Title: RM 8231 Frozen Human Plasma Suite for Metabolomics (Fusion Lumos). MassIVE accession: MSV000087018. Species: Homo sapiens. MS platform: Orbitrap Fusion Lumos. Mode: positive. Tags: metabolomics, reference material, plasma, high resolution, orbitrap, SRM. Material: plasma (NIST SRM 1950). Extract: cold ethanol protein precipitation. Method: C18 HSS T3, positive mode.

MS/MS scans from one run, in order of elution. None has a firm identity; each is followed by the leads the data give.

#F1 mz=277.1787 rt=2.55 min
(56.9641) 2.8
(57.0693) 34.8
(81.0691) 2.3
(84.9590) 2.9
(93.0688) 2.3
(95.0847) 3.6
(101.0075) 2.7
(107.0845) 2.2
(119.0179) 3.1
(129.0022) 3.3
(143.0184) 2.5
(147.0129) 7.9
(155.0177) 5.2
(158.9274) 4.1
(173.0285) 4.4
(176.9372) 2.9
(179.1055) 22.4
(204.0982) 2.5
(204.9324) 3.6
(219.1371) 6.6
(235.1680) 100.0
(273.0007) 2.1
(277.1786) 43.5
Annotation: Likely formula C17H24O3 ([M+H]+, ion C17H25O3+). Confidence 0.79.
Chance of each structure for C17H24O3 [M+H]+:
- (2,6-ditert-butyl-4-formylphenyl) acetate, CC(=O)Oc1c(C(C)(C)C)cc(C=O)cc1C(C)(C)C (0.29)
- (2,4-ditert-butyl-6-formylphenyl) acetate, CC(=O)Oc1c(C=O)cc(C(C)(C)C)cc1C(C)(C)C (0.05)
- (3,6-ditert-butyl-2-formylphenyl) acetate, CC(=O)Oc1c(C(C)(C)C)ccc(C(C)(C)C)c1C=O (0.03)
- CC(=O)OC=C1C=C(C(C)(C)C)C(=O)C(C(C)(C)C)=C1 (0.03)
- none of these (0.60)
Peaks:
- m/z 277.1786 precursor
- m/z 235.1680 C15H23O2+ (loss of C2H2O)
- m/z 219.1371 C14H19O2+ (loss of C3H6O)
- m/z 179.1055 C11H15O2+ (loss of C6H10O)
- m/z 57.0693 C4H9+

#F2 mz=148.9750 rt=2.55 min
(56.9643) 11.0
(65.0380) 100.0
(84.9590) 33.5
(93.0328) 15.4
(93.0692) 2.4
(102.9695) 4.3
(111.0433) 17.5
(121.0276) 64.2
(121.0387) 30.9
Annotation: Precursor loses CH2O2 + H2O to 84.9590.

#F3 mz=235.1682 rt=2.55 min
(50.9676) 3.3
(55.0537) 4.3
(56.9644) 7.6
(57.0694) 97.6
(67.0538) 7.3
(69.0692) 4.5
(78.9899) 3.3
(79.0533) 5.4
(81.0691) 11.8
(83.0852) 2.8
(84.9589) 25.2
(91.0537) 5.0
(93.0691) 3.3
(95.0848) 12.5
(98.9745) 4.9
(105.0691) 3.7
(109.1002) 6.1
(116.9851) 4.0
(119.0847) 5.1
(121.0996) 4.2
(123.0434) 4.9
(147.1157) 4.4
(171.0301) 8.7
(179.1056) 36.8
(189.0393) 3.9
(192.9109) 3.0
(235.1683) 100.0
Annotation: Tentatively 3,5-Ditert-butyl-4-hydroxybenzaldehyde, CC(C)(C)c1cc(C=O)cc(C(C)(C)C)c1O or a related isomer (C15H22O2, [M+H]+). Confidence 0.53.
Chance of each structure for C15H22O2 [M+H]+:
- 3,5-Ditert-butyl-4-hydroxybenzaldehyde, CC(C)(C)c1cc(C=O)cc(C(C)(C)C)c1O (0.36)
- 3,5-Di-tert-butylsalicylaldehyde, CC(C)(C)c1cc(C=O)c(O)c(C(C)(C)C)c1 (0.12)
- none of these (0.52)
Peaks:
- m/z 235.1683 precursor
- m/z 179.1056 C11H15O2+ (loss of C4H8)
- m/z 147.1157 C11H15+ (loss of C4H8O2)
- m/z 123.0434 C7H7O2+ (loss of C8H16)
- m/z 121.0996 C9H13+ (loss of C6H10O2)
- m/z 119.0847 C9H11+ (loss of C6H12O2)
- m/z 109.1002 C8H13+ (loss of C7H10O2)
- m/z 95.0848 C7H11+ (loss of C8H12O2)
- m/z 91.0537 C7H7+ (loss of C8H16O2)
- m/z 81.0691 C6H9+ (loss of C9H14O2)
- m/z 79.0533 C6H7+ (loss of C9H16O2)
- m/z 69.0692 C5H9+ (loss of C10H14O2)
- m/z 67.0538 C5H7+ (loss of C10H16O2)
- m/z 57.0694 C4H9+ (loss of C11H14O2)
- m/z 55.0537 C4H7+ (loss of C11H16O2)

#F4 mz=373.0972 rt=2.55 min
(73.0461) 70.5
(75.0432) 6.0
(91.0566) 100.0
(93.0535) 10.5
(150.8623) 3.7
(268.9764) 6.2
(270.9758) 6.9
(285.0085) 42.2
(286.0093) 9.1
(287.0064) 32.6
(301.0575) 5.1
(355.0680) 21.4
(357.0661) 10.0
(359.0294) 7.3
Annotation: Reads as siloxane background ion. Confidence 0.95.

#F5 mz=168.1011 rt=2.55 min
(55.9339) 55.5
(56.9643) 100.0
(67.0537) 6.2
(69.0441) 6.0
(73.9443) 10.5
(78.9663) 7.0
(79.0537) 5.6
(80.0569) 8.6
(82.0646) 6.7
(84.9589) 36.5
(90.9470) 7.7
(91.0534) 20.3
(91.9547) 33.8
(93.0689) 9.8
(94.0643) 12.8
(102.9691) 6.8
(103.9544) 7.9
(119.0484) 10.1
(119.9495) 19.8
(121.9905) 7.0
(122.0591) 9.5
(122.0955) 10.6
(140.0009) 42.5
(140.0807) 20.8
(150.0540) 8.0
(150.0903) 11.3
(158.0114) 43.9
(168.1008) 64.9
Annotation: Best ion formula, uncertain: C9H14NO2+. Some main peaks are unassigned, so the spectrum may be mixed.

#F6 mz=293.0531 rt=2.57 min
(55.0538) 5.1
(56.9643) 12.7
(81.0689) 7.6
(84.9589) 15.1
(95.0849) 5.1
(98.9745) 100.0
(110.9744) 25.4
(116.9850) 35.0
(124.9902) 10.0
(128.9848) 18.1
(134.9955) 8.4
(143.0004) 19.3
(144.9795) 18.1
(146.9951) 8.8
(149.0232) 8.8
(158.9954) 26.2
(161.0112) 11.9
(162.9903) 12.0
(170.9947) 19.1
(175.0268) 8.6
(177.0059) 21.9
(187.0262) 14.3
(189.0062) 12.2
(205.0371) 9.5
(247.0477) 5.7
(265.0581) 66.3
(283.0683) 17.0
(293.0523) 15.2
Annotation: Likely calcium adduct ion: CaC9H17O8+. Confidence 0.96.

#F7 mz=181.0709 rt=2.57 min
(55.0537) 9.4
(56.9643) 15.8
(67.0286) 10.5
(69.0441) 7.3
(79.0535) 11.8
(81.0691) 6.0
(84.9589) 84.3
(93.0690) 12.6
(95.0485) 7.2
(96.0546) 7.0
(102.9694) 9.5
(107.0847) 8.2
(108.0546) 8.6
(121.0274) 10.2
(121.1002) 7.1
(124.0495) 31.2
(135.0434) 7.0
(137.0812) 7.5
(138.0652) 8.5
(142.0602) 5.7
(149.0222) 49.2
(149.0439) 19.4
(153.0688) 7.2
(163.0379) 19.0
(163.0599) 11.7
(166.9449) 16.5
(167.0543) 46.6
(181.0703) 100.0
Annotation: Likely formula C7H8N4O2 ([M+H]+, ion C7H9N4O2+).

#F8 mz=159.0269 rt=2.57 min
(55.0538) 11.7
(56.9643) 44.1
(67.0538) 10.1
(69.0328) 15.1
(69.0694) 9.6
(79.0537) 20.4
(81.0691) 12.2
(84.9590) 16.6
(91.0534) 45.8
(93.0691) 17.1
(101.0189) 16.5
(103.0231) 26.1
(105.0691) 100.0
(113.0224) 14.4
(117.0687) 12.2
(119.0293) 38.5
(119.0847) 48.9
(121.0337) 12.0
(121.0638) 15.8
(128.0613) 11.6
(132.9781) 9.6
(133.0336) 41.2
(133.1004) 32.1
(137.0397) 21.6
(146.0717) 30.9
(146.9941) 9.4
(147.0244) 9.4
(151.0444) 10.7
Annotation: Best ion formula, uncertain: C5H4N4NaO+. Another ion of the same compound would help confirm this. Some main peaks are unassigned, so the spectrum may be mixed.

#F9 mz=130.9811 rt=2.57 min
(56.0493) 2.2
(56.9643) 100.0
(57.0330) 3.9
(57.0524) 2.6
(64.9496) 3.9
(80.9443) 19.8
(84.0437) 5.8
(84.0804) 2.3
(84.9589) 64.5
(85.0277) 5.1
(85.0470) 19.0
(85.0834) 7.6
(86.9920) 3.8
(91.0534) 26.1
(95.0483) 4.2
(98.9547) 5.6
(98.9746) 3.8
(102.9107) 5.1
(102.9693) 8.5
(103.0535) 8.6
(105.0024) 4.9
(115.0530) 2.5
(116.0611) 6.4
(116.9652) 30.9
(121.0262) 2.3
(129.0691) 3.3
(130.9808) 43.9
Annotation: Not annotated.

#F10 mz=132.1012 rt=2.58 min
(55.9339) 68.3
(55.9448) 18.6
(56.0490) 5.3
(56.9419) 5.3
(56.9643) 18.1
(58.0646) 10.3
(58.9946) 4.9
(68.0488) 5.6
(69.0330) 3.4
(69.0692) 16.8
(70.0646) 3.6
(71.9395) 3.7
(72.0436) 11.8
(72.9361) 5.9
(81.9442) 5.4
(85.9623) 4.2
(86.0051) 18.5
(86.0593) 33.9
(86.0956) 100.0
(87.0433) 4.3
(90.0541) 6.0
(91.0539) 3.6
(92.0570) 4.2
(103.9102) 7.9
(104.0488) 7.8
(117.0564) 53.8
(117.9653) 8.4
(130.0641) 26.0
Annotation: Tentatively Isoleucine, CCC(C)C(N)C(=O)O or a related isomer (C6H13NO2, [M+H]+).

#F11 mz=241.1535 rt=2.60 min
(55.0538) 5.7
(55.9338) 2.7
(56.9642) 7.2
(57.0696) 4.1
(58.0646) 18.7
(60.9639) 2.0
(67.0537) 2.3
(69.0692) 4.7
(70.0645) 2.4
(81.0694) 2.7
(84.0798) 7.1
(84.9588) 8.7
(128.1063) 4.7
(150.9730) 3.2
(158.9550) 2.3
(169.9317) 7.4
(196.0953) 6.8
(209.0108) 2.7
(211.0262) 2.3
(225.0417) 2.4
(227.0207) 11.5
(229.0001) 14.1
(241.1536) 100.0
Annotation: Tentatively Ethamivan, CCN(CC)C(=O)c1ccc(O)c(OC)c1 (C12H17NO3, [M+NH4]+).

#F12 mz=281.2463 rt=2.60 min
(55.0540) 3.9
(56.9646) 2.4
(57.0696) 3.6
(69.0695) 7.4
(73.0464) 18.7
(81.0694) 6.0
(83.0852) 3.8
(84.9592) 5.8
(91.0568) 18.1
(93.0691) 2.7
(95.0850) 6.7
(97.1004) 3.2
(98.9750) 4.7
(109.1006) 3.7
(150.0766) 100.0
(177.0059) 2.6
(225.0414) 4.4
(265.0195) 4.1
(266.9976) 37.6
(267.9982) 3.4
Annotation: Best ion formula, uncertain: C18H33O2+. Some main peaks are unassigned, so the spectrum may be mixed.

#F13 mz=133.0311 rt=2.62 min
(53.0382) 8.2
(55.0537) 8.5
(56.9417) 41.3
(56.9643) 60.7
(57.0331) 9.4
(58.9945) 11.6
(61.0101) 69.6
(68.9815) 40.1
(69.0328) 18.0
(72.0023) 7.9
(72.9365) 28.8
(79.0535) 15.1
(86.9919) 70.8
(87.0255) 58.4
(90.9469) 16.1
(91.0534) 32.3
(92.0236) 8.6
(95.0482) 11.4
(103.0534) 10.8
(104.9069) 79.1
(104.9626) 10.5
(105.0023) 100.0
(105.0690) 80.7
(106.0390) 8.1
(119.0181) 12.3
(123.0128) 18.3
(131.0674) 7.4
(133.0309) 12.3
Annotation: Composition C5H9O2S+; not identified further. Another ion of the same compound would help confirm this. Some main peaks are unassigned, so the spectrum may be mixed.

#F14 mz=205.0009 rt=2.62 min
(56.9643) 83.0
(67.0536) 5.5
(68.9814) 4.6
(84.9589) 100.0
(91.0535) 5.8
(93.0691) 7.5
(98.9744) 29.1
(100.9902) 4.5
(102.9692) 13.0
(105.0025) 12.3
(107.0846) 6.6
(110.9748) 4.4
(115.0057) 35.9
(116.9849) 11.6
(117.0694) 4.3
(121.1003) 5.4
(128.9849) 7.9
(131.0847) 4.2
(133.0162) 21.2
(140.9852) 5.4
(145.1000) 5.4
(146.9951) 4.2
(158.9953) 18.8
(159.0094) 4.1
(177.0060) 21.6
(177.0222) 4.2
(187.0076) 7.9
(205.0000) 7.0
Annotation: Likely calcium adduct ion: CaC5H9O6+. Confidence 0.69.

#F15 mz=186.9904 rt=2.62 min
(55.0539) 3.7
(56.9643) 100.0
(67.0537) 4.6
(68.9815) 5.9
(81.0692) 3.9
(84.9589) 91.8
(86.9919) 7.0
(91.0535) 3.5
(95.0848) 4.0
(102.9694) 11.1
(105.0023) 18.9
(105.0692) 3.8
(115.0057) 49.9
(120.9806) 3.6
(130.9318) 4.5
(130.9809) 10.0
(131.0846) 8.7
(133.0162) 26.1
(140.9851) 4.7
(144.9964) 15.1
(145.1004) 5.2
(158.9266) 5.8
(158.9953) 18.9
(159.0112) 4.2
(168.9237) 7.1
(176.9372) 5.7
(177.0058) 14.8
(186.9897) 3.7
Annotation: Reads as metal adduct ion. Confidence 0.54.

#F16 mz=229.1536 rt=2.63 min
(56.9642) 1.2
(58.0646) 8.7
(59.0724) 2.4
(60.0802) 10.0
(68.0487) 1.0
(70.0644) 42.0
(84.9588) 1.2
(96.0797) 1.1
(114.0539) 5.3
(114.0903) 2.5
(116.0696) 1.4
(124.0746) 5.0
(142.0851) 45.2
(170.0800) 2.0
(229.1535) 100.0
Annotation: Tentatively Tmap, CC(C(=O)N1CCCC1C(=O)[O-])[N+](C)(C)C (C11H21N2O3, [M]+). Confidence 0.70.
Chance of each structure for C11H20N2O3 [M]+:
- Tmap, CC(C(=O)N1CCCC1C(=O)[O-])[N+](C)(C)C (0.70)
- none of these (0.30)
Peaks:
- m/z 229.1535 precursor
- m/z 170.0800 C8H12NO3+ (loss of C3H9N)
- m/z 142.0851 C7H12NO2+ (loss of C4H9NO)
- m/z 124.0746 C7H10NO+ (loss of C4H11NO2)
- m/z 114.0903 C6H12NO+ (loss of C5H9NO2)
- m/z 114.0539 C5H8NO2+ (loss of C6H13NO)
- m/z 70.0644 C4H8N+ (loss of C7H13NO3)
- m/z 60.0802 C3H10N+ (loss of C8H11NO3)
- m/z 58.0646 C3H8N+ (loss of C8H13NO3)

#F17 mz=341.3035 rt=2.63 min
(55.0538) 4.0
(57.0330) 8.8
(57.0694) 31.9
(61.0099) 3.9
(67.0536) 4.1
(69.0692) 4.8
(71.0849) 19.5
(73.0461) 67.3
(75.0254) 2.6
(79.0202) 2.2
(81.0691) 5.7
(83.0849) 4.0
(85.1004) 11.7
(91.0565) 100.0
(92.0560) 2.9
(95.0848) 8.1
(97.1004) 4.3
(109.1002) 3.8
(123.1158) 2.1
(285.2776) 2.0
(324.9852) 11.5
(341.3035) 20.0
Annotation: Composition C21H41O3+; not identified further. This scan alone may not settle the call. Some main peaks are unassigned, so the spectrum may be mixed.

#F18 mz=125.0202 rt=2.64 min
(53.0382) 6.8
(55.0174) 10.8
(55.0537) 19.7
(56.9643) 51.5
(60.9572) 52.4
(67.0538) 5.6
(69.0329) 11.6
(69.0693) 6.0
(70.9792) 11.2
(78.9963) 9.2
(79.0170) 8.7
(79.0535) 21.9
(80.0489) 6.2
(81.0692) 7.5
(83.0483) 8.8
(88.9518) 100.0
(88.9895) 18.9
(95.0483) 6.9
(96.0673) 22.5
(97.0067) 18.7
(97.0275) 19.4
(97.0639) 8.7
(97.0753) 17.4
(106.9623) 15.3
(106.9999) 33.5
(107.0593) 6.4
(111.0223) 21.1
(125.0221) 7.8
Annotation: Best ion formula, uncertain: C4H6NaO3+. Some main peaks are unassigned, so the spectrum may be mixed.

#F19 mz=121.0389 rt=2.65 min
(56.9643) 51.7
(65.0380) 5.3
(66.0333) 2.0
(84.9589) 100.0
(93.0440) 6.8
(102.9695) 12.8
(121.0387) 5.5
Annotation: Best ion formula, uncertain: C6H5N2O+. Some main peaks are unassigned, so the spectrum may be mixed.
